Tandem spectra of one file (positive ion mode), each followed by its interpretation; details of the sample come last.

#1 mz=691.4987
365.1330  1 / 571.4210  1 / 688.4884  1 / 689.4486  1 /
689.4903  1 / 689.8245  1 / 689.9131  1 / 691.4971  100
Best ion formula, uncertain: C35H72NaO11+. This ion alone may not settle the call. Retention 326 s.

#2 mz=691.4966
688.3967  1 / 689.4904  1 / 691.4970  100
Best ion formula, uncertain: C35H72NaO11+. This ion alone may not settle the call. Retention 326 s.

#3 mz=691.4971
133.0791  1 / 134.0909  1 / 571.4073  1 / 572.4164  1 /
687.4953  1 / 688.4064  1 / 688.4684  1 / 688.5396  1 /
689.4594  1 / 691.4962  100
Best ion formula, uncertain: C35H72NaO11+. This ion alone may not settle the call. Retention 327 s.

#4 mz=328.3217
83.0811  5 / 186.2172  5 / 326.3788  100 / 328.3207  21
Best ion formula, uncertain: C20H42NO2+. Some main peaks are unassigned, so the spectrum may be mixed. Retention 335 s.

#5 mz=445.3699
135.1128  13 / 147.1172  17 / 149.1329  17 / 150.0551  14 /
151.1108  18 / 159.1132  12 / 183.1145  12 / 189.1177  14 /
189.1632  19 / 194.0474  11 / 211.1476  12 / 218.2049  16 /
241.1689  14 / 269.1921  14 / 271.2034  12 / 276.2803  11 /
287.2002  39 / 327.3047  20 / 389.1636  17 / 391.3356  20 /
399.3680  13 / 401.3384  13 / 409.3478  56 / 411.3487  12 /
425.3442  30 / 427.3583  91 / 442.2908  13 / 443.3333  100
Composition C29H49O3+; not identified further. A better scan would help confirm this. Confidence 0.91. Retention 335 s.
Fragment ions: 147.1172 = C11H15+; 149.1329 = C11H17+; 151.1108 = C10H15O+; 183.1145 = C14H15+; 189.1632 = C14H21+; 211.1476 = C16H19+; 271.2034 = C19H27O+; 287.2002 = C19H27O2+; 327.3047 = C24H39+; 391.3356 = C29H43+; 401.3384 = C27H45O2+; 409.3478 = C29H45O+; 427.3583 = C29H47O2+

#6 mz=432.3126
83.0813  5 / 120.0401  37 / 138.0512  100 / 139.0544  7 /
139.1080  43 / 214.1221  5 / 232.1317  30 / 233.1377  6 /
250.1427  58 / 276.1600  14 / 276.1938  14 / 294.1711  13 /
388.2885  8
Best ion formula, uncertain: C26H42NO4+. A better scan would help confirm this. Confidence 0.75. Retention 337 s.
Fragment ions: 214.1221 = C14H16NO+; 232.1317 = C14H18NO2+; 250.1427 = C14H20NO3+; 276.1600 = C16H22NO3+; 276.1938 = C17H26NO2+; 294.1711 = C16H24NO4+

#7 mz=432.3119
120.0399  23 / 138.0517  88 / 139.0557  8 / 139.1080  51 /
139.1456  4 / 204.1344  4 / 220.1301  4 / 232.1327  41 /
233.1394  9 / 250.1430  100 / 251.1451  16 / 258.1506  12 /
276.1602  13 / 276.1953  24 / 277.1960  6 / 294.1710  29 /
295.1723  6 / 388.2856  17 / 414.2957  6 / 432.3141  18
Best ion formula, uncertain: C26H42NO4+. A better scan would help confirm this. Confidence 0.78. Retention 337 s.
Fragment ions: 220.1301 = C13H18NO2+; 232.1327 = C14H18NO2+; 250.1430 = C14H20NO3+; 276.1602 = C16H22NO3+; 276.1953 = C17H26NO2+; 294.1710 = C16H24NO4+; 388.2856 = C24H38NO3+; 414.2957 = C26H40NO3+

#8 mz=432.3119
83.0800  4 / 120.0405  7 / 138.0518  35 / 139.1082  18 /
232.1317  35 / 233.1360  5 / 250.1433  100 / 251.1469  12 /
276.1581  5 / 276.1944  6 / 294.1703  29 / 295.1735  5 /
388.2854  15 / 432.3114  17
Best ion formula, uncertain: C26H42NO4+. A better scan would help confirm this. Confidence 0.76. Retention 339 s.
Fragment ions: 232.1317 = C14H18NO2+; 250.1433 = C14H20NO3+; 276.1581 = C16H22NO3+; 276.1944 = C17H26NO2+; 294.1703 = C16H24NO4+; 388.2854 = C24H38NO3+; 432.3114 = C26H42NO4+ precursor

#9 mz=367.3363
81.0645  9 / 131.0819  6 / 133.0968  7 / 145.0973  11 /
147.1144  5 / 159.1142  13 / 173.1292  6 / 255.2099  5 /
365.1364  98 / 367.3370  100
Best ion formula, uncertain: C27H43+. A better scan would help confirm this. Retention 342 s.

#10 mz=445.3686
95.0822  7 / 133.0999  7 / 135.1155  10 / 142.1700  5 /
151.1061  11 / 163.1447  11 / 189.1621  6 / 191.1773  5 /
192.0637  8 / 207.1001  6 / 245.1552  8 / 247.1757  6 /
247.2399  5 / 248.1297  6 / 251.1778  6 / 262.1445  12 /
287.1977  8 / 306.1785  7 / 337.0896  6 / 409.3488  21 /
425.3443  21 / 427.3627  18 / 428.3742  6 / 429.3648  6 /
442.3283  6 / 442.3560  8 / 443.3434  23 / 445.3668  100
Composition C29H49O3+; not identified further. A better scan would help confirm this. Retention 342 s.

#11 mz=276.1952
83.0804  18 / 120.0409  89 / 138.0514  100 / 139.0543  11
Composition C17H26NO2+; not identified further. Some main peaks are unassigned, so the spectrum may be mixed. Retention 343 s.

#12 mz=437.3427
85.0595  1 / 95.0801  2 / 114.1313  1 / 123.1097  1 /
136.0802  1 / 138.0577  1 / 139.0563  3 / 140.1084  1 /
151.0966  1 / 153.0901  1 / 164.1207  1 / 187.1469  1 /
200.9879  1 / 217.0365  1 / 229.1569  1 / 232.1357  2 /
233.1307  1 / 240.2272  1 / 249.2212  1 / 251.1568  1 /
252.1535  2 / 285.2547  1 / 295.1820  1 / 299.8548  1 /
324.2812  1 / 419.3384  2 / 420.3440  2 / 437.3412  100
Best ion formula, uncertain: C30H45O2+. A better scan would help confirm this. Retention 344 s.

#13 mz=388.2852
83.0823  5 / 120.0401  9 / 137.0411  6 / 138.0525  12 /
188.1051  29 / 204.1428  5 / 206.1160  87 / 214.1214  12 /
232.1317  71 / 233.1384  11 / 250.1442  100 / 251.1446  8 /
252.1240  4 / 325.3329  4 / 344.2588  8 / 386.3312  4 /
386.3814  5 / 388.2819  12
Candidate ion formulas, none certain: C24H38NO3+ 0.65. Top candidate: [M+H]+ of C24H37NO3. Under C24H38NO3+: peaks explained: 344.2588 C22H34NO2+, 250.1442 C14H20NO3+, 232.1317 C14H18NO2+, 214.1214 C14H16NO+, 206.1160 C12H16NO2+, 188.1051 C12H14NO+. Retention 348 s.

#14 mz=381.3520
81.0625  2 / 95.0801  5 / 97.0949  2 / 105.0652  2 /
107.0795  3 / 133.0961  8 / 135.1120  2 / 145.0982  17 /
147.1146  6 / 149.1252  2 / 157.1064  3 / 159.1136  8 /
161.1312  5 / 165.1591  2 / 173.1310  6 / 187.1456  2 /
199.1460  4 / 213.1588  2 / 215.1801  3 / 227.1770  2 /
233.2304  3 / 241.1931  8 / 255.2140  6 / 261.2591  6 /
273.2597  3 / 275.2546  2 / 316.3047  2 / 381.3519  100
Composition C28H45+; not identified further. Retention 349 s.

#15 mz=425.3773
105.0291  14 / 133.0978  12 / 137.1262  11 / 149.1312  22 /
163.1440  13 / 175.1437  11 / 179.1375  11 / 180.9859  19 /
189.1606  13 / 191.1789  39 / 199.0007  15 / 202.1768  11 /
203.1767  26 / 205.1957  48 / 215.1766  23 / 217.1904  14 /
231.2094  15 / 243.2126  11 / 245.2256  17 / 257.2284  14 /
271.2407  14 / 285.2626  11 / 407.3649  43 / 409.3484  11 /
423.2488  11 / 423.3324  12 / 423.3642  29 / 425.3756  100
Composition C30H49O+; not identified further. Retention 351 s.

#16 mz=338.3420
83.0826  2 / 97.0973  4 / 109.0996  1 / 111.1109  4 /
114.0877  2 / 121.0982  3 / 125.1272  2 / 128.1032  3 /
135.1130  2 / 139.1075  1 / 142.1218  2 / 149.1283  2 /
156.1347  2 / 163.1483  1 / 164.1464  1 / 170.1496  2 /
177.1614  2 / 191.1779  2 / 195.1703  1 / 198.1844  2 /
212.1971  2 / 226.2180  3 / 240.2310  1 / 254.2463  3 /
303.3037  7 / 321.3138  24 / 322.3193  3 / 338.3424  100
Tentatively the lipid FA 22:1 amide (C22H43NO, [M+H]+). A better scan would help confirm this. Confidence 0.53. Retention 356 s.
Fragment ions: 109.0996 = C8H13+; 142.1218 = C8H16NO+; 163.1483 = C12H19+; 177.1614 = C13H21+; 198.1844 = C12H24NO+; 240.2310 = C15H30NO+; 254.2463 = C16H32NO+; 303.3037 = C22H39+; 321.3138 = C22H41O+; 338.3424 = C22H44NO+ precursor

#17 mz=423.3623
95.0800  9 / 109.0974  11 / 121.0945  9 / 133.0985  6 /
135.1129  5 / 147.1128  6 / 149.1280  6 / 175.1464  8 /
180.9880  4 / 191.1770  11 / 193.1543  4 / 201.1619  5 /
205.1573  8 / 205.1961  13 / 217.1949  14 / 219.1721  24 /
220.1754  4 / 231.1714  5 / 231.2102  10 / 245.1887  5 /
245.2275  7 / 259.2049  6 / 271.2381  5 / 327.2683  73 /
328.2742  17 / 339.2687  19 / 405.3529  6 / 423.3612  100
Likely formula C30H46O ([M+H]+, ion C30H47O+). Confidence 0.83. Retention 358 s.
Fragment ions: 175.1464 = C13H19+; 191.1770 = C14H23+; 201.1619 = C15H21+; 205.1573 = C14H21O+; 205.1961 = C15H25+; 217.1949 = C16H25+; 219.1721 = C15H23O+; 231.1714 = C16H23O+; 231.2102 = C17H27+; 245.1887 = C17H25O+; 245.2275 = C18H29+; 259.2049 = C18H27O+; 271.2381 = C20H31+; 327.2683 = C23H35O+; 339.2687 = C24H35O+; 405.3529 = C30H45+; 423.3612 = C30H47O+ precursor

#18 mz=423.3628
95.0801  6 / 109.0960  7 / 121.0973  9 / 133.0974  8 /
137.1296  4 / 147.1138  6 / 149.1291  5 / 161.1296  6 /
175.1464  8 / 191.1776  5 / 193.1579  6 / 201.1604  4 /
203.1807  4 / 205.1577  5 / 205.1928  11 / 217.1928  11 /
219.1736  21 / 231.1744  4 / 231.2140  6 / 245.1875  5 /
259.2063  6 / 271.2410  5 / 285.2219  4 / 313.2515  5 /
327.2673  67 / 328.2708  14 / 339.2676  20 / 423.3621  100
Likely formula C30H46O ([M+H]+, ion C30H47O+). Confidence 0.84. Retention 359 s.
Fragment ions: 175.1464 = C13H19+; 191.1776 = C14H23+; 193.1579 = C13H21O+; 203.1807 = C15H23+; 205.1577 = C14H21O+; 205.1928 = C15H25+; 217.1928 = C16H25+; 219.1736 = C15H23O+; 231.1744 = C16H23O+; 245.1875 = C17H25O+; 259.2063 = C18H27O+; 271.2410 = C20H31+; 285.2219 = C20H29O+; 313.2515 = C22H33O+; 327.2673 = C23H35O+; 339.2676 = C24H35O+; 423.3621 = C30H47O+ precursor

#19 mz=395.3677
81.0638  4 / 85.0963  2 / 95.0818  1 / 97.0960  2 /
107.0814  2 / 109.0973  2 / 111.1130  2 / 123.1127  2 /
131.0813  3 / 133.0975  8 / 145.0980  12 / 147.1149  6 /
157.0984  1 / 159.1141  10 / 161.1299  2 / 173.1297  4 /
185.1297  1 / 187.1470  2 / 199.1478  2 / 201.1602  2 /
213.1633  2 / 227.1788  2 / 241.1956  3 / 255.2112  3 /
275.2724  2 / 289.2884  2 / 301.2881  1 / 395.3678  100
Best ion formula, uncertain: C29H47+. A better scan would help confirm this. Retention 360 s.

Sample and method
Species: Homo sapiens
MS platform: maXis
Sample metadata: clinical group: healthy; material: skin
Title: DrugMetabolism
Tags: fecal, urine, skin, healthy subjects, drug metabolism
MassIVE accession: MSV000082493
